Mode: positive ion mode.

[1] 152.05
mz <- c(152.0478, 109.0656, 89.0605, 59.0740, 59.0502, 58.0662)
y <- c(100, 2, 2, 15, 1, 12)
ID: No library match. Formula: undetermined. Fragments with one fitting formula: 89.0605 C4H9O2+. Elutes at 28.9 min.

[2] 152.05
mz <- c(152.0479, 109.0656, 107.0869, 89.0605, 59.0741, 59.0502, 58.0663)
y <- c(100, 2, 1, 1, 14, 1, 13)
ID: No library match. Formula: undetermined. Fragments with one fitting formula: 89.0605 C4H9O2+. Elutes at 30.2 min.

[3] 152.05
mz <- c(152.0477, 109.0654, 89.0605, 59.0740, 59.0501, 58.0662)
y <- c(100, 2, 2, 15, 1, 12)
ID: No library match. Formula: undetermined. Fragments with one fitting formula: 89.0605 C4H9O2+. Elutes at 31.5 min.

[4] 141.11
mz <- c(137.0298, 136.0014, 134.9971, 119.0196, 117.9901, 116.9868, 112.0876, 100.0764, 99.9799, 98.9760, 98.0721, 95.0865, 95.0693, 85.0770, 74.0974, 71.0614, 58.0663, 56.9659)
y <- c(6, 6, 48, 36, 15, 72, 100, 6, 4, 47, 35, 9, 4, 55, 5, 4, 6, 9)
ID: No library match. Formula: undetermined. Elutes at 31.7 min.

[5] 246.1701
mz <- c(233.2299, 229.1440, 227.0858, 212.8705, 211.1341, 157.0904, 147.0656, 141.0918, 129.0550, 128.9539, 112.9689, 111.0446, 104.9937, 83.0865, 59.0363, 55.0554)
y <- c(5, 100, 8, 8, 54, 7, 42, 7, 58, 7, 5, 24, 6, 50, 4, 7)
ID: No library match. Formula: undetermined. Fragments with one fitting formula: 147.0656 C6H11O4+, 141.0918 C8H13O2+, 129.0550 C6H9O3+. Elutes at 32.6 min.

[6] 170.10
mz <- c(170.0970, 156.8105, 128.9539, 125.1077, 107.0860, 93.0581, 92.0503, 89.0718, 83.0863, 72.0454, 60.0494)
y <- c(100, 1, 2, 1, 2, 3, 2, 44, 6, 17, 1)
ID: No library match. Formula: undetermined. Fragments with one fitting formula: 107.0860 C8H11+, 83.0863 C6H11+. Elutes at 32.9 min.

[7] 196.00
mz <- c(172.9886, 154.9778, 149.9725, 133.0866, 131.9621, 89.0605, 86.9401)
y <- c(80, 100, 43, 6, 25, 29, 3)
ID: Likely inorganic or metal-containing ion. Confidence 0.80. Elutes at 33.5 min.

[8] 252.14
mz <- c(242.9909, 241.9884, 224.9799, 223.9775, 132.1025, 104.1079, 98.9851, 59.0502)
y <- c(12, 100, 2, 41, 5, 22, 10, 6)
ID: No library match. Formula: undetermined. Fragments with one fitting formula: 132.1025 C6H14NO2+, 104.1079 C5H14NO+. Often a marker: 104.1079 (choline); isomers are possible. Elutes at 34.4 min.

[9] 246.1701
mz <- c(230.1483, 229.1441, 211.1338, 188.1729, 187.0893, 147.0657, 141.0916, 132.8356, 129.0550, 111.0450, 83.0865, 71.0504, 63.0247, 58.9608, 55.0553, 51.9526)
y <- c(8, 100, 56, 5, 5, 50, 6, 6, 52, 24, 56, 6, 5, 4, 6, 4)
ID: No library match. Formula: undetermined. Fragments with one fitting formula: 147.0657 C6H11O4+, 141.0916 C8H13O2+, 129.0550 C6H9O3+. Elutes at 35.4 min.

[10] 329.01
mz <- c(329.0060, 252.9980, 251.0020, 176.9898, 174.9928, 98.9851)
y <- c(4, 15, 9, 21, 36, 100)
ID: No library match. Formula: undetermined. Elutes at 36.1 min.

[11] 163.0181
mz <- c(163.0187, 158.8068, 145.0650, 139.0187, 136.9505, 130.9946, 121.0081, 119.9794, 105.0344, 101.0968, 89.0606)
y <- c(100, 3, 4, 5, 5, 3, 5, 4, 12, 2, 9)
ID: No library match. Formula: undetermined. Elutes at 36.6 min.

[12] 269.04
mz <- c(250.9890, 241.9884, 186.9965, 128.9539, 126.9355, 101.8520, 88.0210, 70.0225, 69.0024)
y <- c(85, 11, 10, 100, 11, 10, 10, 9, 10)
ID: Likely inorganic or metal-containing ion. Confidence 0.80. Elutes at 37.2 min.

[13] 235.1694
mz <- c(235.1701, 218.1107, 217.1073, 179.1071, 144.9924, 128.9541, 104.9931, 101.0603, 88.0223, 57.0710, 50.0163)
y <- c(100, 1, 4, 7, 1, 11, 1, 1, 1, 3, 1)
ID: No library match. Formula: undetermined. Fragments with one fitting formula: 101.0603 C5H9O2+. Elutes at 37.5 min.

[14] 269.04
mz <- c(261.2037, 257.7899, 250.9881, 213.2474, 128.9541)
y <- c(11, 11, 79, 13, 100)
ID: Likely inorganic or metal-containing ion. Confidence 0.65. Elutes at 37.5 min.

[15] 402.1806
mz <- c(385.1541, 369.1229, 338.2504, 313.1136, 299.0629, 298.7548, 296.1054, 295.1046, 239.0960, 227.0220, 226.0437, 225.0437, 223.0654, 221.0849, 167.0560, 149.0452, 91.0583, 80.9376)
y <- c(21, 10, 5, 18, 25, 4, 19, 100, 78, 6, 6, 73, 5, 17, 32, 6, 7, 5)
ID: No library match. Formula: undetermined. Fragments with one fitting formula: 149.0452 C5H9O5+. Elutes at 37.6 min.

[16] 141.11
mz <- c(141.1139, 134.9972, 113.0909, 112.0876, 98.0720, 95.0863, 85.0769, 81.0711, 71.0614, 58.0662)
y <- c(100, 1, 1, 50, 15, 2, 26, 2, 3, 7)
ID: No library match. Formula: undetermined. Elutes at 42.3 min.

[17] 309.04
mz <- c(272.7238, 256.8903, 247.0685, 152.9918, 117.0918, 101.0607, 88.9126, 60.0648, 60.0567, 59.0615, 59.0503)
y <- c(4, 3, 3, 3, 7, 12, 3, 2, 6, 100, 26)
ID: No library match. Formula: undetermined. Fragments with one fitting formula: 101.0607 C5H9O2+. Elutes at 42.8 min.

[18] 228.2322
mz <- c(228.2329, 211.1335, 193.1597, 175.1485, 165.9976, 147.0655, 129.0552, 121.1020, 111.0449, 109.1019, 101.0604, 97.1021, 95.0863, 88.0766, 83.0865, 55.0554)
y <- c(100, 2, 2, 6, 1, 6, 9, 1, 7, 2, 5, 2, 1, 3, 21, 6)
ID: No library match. Formula: undetermined. Fragments with one fitting formula: 97.1021 C7H13+, 88.0766 C4H10NO+. Elutes at 42.9 min.

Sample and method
Mass spectrometer: Q Exactive
Preparation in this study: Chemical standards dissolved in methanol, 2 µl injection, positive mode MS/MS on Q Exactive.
Extract: methanol
Method: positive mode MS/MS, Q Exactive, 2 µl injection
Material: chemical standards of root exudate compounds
Run type: standard
Study: Library of exudate compounds
